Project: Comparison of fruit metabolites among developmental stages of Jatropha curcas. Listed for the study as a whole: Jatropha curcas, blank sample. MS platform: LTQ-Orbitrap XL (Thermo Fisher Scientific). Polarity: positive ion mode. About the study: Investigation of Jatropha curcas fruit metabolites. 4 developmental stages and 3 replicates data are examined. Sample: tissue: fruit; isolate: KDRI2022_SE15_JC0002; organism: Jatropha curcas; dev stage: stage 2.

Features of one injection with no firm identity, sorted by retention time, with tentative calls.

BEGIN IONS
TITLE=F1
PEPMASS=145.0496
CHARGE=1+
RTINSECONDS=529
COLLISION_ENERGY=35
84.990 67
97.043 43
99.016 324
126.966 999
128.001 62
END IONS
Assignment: Ion formula probably C6H9O4+. Some main peaks are unassigned, so the spectrum may be mixed.

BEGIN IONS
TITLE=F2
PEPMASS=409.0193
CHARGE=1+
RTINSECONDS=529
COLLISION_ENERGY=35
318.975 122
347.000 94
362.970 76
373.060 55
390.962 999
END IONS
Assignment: Likely inorganic or metal-containing ion. A better scan would help confirm this.

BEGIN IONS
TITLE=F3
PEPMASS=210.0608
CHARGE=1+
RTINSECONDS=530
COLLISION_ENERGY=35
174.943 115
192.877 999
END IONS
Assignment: Likely inorganic or metal-containing ion. A better scan would help confirm this.

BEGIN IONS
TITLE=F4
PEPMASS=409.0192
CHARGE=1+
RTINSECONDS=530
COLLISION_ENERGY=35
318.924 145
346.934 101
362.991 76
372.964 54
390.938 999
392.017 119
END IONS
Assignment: Likely inorganic or metal-containing ion. A better scan would help confirm this.

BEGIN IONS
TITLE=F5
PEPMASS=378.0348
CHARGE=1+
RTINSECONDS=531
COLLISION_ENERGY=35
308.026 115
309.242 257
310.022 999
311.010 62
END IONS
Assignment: Likely inorganic or metal-containing ion. A better scan would help confirm this.

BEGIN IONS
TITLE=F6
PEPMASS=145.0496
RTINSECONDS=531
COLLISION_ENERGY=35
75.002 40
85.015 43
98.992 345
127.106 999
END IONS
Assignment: Ion formula probably C6H9O4+. Some main peaks are unassigned, so the spectrum may be mixed.

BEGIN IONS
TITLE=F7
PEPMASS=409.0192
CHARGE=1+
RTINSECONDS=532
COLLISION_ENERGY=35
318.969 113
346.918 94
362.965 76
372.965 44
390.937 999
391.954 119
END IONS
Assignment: Likely inorganic or metal-containing ion.

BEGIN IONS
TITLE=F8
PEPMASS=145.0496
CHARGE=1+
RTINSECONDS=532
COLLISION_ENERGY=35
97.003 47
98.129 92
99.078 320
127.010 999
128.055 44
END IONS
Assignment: Ion formula probably C6H9O4+. A better scan would help confirm this. Some main peaks are unassigned, so the spectrum may be mixed.

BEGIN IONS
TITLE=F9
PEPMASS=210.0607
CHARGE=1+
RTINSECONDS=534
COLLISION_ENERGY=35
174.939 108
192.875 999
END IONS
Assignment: Likely inorganic or metal-containing ion. A better scan would help confirm this.

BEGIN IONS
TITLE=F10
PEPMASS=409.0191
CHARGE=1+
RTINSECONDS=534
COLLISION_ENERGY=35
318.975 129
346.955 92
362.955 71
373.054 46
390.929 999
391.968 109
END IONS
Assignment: Likely inorganic or metal-containing ion. A better scan would help confirm this.

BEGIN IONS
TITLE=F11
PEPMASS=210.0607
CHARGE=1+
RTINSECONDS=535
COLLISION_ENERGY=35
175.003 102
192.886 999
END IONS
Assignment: Likely inorganic or metal-containing ion. A better scan would help confirm this.

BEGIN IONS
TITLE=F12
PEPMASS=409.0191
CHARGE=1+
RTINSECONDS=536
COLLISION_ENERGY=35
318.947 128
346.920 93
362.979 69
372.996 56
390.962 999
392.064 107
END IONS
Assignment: Likely inorganic or metal-containing ion.

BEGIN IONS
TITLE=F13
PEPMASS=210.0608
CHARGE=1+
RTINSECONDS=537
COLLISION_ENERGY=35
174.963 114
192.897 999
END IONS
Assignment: Likely inorganic or metal-containing ion. A better scan would help confirm this.

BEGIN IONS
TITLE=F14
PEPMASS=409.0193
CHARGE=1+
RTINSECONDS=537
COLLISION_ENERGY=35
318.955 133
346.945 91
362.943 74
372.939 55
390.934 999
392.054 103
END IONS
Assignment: Likely inorganic or metal-containing ion. A better scan would help confirm this.

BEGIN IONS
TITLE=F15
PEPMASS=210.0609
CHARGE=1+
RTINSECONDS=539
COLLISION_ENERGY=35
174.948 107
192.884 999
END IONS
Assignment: Likely inorganic or metal-containing ion. A better scan would help confirm this.

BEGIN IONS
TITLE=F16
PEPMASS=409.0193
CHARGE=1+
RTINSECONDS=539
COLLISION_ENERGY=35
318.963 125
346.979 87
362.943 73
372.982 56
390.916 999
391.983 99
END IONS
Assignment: Likely inorganic or metal-containing ion.

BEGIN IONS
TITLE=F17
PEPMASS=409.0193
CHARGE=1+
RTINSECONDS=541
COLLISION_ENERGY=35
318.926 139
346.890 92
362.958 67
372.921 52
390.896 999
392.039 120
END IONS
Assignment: Likely inorganic or metal-containing ion.

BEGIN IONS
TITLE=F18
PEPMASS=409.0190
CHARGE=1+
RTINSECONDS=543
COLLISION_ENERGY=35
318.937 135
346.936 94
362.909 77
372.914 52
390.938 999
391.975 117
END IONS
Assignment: Likely inorganic or metal-containing ion. A better scan would help confirm this.

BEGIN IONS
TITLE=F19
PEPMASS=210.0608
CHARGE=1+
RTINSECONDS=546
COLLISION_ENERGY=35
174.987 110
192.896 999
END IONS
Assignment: Likely inorganic or metal-containing ion. A better scan would help confirm this.

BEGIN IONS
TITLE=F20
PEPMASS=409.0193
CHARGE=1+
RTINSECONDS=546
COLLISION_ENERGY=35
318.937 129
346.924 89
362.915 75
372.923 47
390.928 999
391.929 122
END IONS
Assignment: Likely inorganic or metal-containing ion.

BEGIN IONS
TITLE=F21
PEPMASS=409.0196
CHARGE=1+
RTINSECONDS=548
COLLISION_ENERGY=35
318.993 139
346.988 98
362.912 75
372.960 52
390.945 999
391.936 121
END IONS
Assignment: Likely inorganic or metal-containing ion.

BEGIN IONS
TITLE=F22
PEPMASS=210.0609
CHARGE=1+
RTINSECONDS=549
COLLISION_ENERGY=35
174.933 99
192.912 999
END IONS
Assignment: Likely inorganic or metal-containing ion. A better scan would help confirm this.
